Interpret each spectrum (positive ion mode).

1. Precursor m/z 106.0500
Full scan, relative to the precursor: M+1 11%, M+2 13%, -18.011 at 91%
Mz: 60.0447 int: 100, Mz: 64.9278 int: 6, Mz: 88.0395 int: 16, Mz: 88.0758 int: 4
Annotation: Tentatively SERINE, NC(CO)C(=O)O (C3H7NO3, [M+H]+). Class: Carboxylic acids and derivatives. Retention 9.3 min. CE 30.
Structure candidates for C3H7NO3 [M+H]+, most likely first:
  SERINE, NC(CO)C(=O)O 0.62
  none of these 0.38
Annotated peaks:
  60.0447: C2H6NO+
  88.0395: C3H6NO2+

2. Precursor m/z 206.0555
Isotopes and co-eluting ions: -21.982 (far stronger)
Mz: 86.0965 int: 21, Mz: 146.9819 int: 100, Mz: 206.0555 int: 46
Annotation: Likely Phosphocholine, C[N+](C)(C)CCOP(=O)([O-])O (C5H14NO4P, [M+Na]+). Class: Organic phosphoric acids and derivatives. Retention 9.3 min. CE 30.
Structure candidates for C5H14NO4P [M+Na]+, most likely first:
  Phosphocholine, C[N+](C)(C)CCOP(=O)([O-])O 0.89
  none of these 0.11
Annotated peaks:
  86.0965: C5H12N+
  146.9819: C2H5NaO4P+
  206.0555: C5H14NNaO4P+ (precursor)

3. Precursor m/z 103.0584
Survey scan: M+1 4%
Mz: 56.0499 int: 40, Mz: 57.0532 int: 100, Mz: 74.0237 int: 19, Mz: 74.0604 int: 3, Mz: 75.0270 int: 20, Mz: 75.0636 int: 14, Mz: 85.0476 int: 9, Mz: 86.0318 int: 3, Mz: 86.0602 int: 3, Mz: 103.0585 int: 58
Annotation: Composition C4H8NO2+; not identified further. What was isolated is the M+1 isotope of that ion. Retention 9.3 min. CE 30.

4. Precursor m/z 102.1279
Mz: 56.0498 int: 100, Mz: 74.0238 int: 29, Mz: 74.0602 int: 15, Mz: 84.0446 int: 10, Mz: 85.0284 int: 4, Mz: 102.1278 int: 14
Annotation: Composition C6H16N+; not identified further. The spectrum may be mixed. Retention 9.4 min. CE 30.

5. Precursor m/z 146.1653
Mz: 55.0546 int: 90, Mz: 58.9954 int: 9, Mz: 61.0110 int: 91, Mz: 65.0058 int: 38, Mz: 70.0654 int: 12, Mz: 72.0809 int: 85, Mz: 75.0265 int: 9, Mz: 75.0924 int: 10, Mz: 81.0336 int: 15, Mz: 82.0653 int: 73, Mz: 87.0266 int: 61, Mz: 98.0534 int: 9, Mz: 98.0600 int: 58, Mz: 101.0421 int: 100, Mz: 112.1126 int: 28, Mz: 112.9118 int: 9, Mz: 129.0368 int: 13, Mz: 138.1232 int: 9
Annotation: Composition C7H20N3+; not identified further. Some main peaks are unassigned, so the spectrum may be mixed. The spectrum may be mixed. Retention 9.4 min. CE 30.

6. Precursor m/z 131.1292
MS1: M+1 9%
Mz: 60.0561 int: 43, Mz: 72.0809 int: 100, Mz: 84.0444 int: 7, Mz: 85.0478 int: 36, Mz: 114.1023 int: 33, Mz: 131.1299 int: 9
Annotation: [M+H]+ of C5H14N4; probably Agmatine, N=C(N)NCCCCN or a near isomer. Class: Organonitrogen compounds. Retention 9.4 min. CE 30.
Structure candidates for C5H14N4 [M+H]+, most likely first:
  Agmatine, N=C(N)NCCCCN 0.45
  none of these 0.55
Annotated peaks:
  72.0809: C4H10N+
  114.1023: C5H12N3+
  131.1299: C5H15N4+ (precursor)

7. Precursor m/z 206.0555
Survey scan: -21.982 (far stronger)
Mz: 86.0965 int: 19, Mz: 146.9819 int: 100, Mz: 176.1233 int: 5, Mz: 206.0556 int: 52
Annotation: Likely Phosphocholine, C[N+](C)(C)CCOP(=O)([O-])O (C5H14NO4P, [M+Na]+). Class: Organic phosphoric acids and derivatives. Retention 9.4 min. CE 30.
Structure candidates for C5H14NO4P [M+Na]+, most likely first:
  Phosphocholine, C[N+](C)(C)CCOP(=O)([O-])O 0.89
  none of these 0.11
Annotated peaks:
  86.0965: C5H12N+
  146.9819: C2H5NaO4P+
  206.0556: C5H14NNaO4P+ (precursor)

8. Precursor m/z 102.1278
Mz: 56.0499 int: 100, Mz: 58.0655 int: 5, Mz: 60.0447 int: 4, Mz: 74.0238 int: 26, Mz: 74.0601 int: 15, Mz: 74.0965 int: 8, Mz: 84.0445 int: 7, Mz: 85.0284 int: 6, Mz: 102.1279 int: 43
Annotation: Composition C6H16N+; not identified further. The spectrum may be mixed. Retention 9.4 min. CE 30.

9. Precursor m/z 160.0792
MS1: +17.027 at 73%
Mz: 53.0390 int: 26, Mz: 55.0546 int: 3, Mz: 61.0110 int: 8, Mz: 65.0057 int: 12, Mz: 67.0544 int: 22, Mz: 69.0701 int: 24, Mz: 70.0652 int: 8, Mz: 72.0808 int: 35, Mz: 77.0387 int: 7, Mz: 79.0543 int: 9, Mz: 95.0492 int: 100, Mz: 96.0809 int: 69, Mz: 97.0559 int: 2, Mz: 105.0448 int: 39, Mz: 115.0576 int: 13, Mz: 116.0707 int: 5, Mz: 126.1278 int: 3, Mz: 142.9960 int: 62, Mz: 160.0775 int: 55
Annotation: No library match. No formula scored well. Mass differences fit CH3NO to 115.0576. By mass alone: 96.0809 C6H10N+, 72.0808 C4H10N+, 70.0652 C4H8N+, 69.0701 C5H9+, 67.0544 C5H7+, 53.0390 C4H5+. Retention 9.4 min. CE 30.

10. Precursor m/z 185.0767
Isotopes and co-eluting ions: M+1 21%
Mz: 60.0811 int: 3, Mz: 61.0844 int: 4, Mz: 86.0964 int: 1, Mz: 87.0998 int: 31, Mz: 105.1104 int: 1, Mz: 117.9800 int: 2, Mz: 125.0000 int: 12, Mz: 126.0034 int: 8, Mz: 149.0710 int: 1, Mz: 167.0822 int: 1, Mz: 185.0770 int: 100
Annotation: Composition C5H15NO4P+; not identified further. What was isolated is the M+1 isotope of that ion. Retention 9.4 min. CE 30.

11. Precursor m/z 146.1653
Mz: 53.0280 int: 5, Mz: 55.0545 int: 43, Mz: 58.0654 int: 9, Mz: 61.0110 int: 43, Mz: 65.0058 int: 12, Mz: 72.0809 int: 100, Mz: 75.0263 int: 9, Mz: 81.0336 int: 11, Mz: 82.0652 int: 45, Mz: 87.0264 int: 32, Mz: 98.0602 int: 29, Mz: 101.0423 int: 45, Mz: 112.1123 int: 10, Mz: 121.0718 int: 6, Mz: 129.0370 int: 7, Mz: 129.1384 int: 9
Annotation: [M+H]+ of C7H19N3; probably spermidine, NCCCCNCCCN or a near isomer. Some main peaks are unassigned, so the spectrum may be mixed. The spectrum may be mixed. Retention 9.4 min. CE 30.

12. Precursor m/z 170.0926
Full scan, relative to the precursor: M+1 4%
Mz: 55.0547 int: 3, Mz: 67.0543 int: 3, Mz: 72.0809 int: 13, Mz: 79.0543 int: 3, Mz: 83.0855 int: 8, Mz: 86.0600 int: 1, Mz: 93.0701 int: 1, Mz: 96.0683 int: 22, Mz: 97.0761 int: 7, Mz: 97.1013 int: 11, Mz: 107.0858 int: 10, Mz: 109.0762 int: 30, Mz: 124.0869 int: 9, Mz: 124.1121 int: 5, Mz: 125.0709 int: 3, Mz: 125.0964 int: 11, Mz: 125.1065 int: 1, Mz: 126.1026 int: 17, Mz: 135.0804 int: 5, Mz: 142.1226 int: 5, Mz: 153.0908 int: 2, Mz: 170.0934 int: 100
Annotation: Tentatively 3-methylhistidine, Cn1cncc1CC(N)C(=O)O (C7H11N3O2, [M+H]+). Class: Carboxylic acids and derivatives. Retention 9.4 min. CE 30.
Structure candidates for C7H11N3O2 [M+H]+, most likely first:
  3-methylhistidine, Cn1cncc1CC(N)C(=O)O 0.69
  1-Methyl-L-histidine, Cn1cnc(CC(N)C(=O)O)c1 0.06
  2-amino-3-(2-amino-3H-pyrrol-4-yl)propanoic acid, NC1=NC=C(CC(N)C(=O)O)C1 0.05
  none of these 0.20
Annotated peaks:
  55.0547: C4H7+
  67.0543: C5H7+
  72.0809: C4H10N+
  79.0543: C6H7+
  83.0855: C6H11+
  86.0600: C4H8NO+
  97.0761: C5H9N2+
  109.0762: C6H9N2+
  124.0869: C6H10N3+
  125.0709: C6H9N2O+
  126.1026: C6H12N3+
  170.0934: C7H12N3O2+ (precursor)

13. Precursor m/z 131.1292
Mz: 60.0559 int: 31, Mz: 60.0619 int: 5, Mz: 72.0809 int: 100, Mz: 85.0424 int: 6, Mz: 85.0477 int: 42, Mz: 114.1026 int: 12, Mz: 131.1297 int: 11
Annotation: [M+H]+ of C5H14N4; probably Agmatine, N=C(N)NCCCCN or a near isomer. Class: Organonitrogen compounds. Retention 9.4 min. CE 30.
Structure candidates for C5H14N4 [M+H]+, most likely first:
  Agmatine, N=C(N)NCCCCN 0.45
  none of these 0.55
Annotated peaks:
  72.0809: C4H10N+
  114.1026: C5H12N3+
  131.1297: C5H15N4+ (precursor)

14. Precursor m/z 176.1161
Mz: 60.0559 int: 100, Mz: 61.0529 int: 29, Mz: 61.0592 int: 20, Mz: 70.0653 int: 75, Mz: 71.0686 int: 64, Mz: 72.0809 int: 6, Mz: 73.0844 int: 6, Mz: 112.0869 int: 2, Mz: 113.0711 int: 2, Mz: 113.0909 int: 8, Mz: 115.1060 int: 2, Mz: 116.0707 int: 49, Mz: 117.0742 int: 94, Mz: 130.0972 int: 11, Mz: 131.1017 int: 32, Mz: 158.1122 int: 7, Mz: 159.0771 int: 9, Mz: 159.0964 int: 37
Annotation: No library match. No formula scored well. By mass alone: 116.0707 C5H10NO2+, 72.0809 C4H10N+, 70.0653 C4H8N+. Often a marker: 70.0653 (proline immonium); isomers are possible. The spectrum may be mixed. Retention 9.5 min. CE 30.

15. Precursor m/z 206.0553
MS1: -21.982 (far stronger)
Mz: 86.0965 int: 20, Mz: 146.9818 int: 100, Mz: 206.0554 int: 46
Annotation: Likely Phosphocholine, C[N+](C)(C)CCOP(=O)([O-])O (C5H14NO4P, [M+Na]+). Class: Organic phosphoric acids and derivatives. Retention 9.5 min. CE 30.
Structure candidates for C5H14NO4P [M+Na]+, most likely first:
  Phosphocholine, C[N+](C)(C)CCOP(=O)([O-])O 0.89
  none of these 0.11
Annotated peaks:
  86.0965: C5H12N+
  146.9818: C2H5NaO4P+
  206.0554: C5H14NNaO4P+ (precursor)

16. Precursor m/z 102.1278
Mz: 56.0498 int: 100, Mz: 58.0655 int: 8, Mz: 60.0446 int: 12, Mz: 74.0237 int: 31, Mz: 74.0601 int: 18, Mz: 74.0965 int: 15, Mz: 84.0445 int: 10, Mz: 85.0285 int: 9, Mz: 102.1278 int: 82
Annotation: Ion C6H16N+, likely [M+H]+ of C6H15N; structure open. The spectrum may be mixed. Retention 9.5 min. CE 30.

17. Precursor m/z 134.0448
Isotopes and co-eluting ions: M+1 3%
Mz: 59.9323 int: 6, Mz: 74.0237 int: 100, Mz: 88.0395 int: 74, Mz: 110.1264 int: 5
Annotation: [M+H]+ of C4H7NO4; a weak lead is Aspartic acid, NC(CC(=O)O)C(=O)O or something close to it. Class: Carboxylic acids and derivatives. Retention 9.5 min. CE 30.
Structure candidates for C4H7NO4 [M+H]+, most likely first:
  Aspartic acid, NC(CC(=O)O)C(=O)O 0.48
  none of these 0.52
Annotated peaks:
  74.0237: C2H4NO2+
  88.0395: C3H6NO2+

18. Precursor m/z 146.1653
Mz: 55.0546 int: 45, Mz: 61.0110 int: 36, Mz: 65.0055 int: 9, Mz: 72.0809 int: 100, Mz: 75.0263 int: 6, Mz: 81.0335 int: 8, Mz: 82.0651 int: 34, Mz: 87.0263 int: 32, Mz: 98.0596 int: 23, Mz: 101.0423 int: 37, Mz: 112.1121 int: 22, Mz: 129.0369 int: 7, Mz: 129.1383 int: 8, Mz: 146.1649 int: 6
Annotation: [M+H]+ of C7H19N3; probably spermidine, NCCCCNCCCN or a near isomer. The spectrum may be mixed. Retention 9.5 min. CE 30.

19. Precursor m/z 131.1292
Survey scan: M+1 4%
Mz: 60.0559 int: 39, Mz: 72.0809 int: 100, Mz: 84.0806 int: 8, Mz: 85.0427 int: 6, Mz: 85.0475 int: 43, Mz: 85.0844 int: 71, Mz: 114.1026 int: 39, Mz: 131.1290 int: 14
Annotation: [M+H]+ of C5H14N4; probably Agmatine, N=C(N)NCCCCN or a near isomer. Class: Organonitrogen compounds. Retention 9.5 min. CE 30.
Structure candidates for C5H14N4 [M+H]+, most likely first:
  Agmatine, N=C(N)NCCCCN 0.44
  none of these 0.56
Annotated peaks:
  72.0809: C4H10N+
  114.1026: C5H12N3+
  131.1290: C5H15N4+ (precursor)

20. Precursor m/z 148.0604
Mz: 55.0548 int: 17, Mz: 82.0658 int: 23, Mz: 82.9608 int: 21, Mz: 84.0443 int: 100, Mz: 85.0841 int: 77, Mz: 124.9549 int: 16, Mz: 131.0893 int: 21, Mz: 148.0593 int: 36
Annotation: Likely glutamic acid, NC(CCC(=O)O)C(=O)O (C5H9NO4, [M+H]+). The spectrum may be mixed. Retention 9.5 min. CE 30.

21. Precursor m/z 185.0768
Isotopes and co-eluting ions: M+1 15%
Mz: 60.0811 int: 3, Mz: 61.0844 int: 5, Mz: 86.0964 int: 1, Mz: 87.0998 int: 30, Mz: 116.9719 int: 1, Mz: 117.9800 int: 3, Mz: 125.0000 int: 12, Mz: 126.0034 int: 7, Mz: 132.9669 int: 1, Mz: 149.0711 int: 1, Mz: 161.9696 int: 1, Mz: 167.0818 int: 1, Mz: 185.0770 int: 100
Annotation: Composition C5H15NO4P+; not identified further. What was isolated is the M+1 isotope of that ion. Retention 9.5 min. CE 30.

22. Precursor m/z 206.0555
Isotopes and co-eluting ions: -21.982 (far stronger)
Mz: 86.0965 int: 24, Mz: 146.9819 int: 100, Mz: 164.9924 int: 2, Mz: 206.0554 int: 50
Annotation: Likely Phosphocholine, C[N+](C)(C)CCOP(=O)([O-])O (C5H14NO4P, [M+Na]+). Class: Organic phosphoric acids and derivatives. Retention 9.5 min. CE 30.
Structure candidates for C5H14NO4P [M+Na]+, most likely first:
  Phosphocholine, C[N+](C)(C)CCOP(=O)([O-])O 0.89
  none of these 0.11
Annotated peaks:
  86.0965: C5H12N+
  146.9819: C2H5NaO4P+
  206.0554: C5H14NNaO4P+ (precursor)

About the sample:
Organism: Arabidopsis thaliana
MS platform: Thermo Q Exactive HF hybrid Orbitrap
Method: HILIC amide, positive mode
Material: plant tissue
Study: Arabidopsis Nit1 knockout metabolomics
Accession: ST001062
